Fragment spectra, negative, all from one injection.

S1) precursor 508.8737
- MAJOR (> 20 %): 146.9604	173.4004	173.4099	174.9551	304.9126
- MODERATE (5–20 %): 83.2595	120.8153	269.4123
Reads as inorganic or metal-containing ion. (p = 0.80) The spectrum may be mixed. RT 673 s. Collision energy 35.

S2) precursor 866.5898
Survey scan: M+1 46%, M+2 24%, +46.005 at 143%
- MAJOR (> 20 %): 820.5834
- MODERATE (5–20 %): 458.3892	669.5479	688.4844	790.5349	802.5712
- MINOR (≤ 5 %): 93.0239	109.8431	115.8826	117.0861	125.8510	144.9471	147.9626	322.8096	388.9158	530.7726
Ion formula probably C48H85NO10P-. This scan alone may not settle the call. (p = 0.76). RT 669 s. Collision energy 35.

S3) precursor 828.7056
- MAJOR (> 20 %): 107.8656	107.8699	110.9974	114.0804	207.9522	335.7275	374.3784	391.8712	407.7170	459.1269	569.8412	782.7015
Ion formula probably C52H94NO6-. This scan alone may not settle the call. Much of the strong signal is not assigned to this ion. The spectrum may be mixed. RT 678 s. Collision energy 35.

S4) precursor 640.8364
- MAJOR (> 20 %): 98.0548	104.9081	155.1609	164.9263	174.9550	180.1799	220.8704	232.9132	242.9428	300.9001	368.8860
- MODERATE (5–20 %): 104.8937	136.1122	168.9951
Reads as inorganic or metal-containing ion. (p = 0.80) The spectrum may be mixed. RT 680 s. Collision energy 35.

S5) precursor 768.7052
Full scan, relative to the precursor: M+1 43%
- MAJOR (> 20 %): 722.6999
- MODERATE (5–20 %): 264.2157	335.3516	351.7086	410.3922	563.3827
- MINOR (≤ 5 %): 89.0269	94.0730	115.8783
Ion formula probably C47H94NO6-. Likely class: Sphingolipids. (p = 0.75). RT 670 s. Collision energy 35.

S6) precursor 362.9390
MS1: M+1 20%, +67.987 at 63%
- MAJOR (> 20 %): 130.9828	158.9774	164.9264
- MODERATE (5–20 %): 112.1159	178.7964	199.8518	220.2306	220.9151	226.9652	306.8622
Reads as inorganic or metal-containing ion. (p = 0.80). RT 676 s. Collision energy 35.

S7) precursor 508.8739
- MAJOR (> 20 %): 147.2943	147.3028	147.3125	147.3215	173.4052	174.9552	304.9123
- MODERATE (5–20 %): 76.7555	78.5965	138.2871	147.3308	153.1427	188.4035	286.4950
Reads as inorganic or metal-containing ion. This scan alone may not settle the call. (p = 0.78) The spectrum may be mixed. RT 677 s. Collision energy 35.

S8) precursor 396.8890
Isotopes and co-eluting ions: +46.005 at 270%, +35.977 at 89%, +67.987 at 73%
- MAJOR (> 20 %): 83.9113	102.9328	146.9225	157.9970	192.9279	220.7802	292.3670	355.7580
Reads as inorganic or metal-containing ion. (p = 0.65). RT 677 s. Collision energy 35.

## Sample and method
Organism: Homo sapiens
Instrument: Obitrap ID-X Tribrid
Decomposition stage: Skeletonised
Method: HILIC, negative ESI, metabolomics
Clinical group: deceased body donor
Time: 219 days post-mortem
Material: tibial bone
Title: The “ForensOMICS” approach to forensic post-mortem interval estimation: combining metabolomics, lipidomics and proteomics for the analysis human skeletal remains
